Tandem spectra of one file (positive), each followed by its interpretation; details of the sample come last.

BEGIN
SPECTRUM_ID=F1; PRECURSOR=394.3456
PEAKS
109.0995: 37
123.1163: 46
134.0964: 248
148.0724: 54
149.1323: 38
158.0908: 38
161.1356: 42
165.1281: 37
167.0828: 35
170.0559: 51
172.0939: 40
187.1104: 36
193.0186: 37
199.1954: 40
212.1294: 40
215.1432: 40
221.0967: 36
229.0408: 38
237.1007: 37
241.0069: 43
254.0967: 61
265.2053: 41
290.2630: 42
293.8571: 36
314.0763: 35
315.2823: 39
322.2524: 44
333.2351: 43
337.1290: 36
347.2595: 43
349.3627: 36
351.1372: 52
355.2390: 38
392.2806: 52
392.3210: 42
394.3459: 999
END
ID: Likely DODPA, CC(C)(C)CC(C)(C)c1ccc(Nc2ccc(C(C)(C)CC(C)(C)C)cc2)cc1 (C28H43N, [M+H]+). RT 174 s.

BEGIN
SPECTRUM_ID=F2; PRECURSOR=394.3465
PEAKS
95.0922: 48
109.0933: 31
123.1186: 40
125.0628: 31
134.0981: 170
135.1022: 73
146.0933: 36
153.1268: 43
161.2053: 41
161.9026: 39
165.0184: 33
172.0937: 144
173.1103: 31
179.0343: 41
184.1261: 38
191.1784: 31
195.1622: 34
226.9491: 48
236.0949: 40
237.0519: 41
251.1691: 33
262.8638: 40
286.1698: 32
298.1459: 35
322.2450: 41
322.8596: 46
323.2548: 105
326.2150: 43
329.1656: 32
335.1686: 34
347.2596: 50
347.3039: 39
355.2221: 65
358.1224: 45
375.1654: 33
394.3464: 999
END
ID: Ion formula probably C28H44N+. A better scan would help confirm this. RT 413 s.

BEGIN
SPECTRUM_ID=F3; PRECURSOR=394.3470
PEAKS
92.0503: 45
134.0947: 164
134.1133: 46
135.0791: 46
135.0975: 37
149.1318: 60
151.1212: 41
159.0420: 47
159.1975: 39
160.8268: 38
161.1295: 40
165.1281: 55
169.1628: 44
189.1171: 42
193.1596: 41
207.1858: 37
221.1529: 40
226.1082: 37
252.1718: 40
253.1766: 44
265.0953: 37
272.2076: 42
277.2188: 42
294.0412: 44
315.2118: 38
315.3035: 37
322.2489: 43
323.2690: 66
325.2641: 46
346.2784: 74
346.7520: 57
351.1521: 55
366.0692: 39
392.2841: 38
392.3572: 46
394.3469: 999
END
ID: Ion formula probably C28H44N+. A better scan would help confirm this. RT 653 s.

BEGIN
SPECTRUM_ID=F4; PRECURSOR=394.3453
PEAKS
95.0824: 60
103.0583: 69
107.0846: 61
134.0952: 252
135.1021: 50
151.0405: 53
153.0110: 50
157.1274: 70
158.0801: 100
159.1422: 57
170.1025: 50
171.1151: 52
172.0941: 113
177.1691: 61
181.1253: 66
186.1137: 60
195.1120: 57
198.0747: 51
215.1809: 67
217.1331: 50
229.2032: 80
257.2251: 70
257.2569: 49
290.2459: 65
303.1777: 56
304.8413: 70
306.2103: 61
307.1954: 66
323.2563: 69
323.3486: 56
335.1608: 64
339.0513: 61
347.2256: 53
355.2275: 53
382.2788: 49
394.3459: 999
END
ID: Ion formula probably C28H44N+. A better scan would help confirm this. RT 894 s.

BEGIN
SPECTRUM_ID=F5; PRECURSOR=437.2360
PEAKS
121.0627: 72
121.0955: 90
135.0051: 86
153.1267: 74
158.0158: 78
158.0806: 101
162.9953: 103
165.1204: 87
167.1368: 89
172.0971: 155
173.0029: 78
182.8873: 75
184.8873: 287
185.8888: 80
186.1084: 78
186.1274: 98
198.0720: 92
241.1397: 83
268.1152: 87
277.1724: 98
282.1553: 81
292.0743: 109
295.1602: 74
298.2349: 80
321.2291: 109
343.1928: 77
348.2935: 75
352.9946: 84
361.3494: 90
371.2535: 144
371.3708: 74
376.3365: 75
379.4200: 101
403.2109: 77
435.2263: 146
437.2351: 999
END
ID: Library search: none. No confident formula. Low-mass fragments fit 121.0955 C4H13N2O2+. RT 900 s.

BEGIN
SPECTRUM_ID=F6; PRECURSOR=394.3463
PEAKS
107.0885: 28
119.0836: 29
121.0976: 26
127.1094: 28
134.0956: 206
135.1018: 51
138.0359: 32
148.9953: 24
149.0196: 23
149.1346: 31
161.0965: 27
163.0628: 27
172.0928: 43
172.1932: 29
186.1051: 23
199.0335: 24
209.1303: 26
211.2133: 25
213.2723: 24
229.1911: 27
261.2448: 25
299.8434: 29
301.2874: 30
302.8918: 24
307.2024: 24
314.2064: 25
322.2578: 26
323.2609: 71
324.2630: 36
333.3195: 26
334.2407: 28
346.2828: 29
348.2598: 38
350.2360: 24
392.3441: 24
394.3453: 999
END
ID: Likely DODPA, CC(C)(C)CC(C)(C)c1ccc(Nc2ccc(C(C)(C)CC(C)(C)C)cc2)cc1 (C28H43N, [M+H]+). RT 1133 s.

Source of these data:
Instrument: maXis
Study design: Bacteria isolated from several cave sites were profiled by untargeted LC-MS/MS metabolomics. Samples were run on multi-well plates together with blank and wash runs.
Run type: blank
Project: Cave Bacteria Metabolic Profiling
Keywords: Cave Bacteria
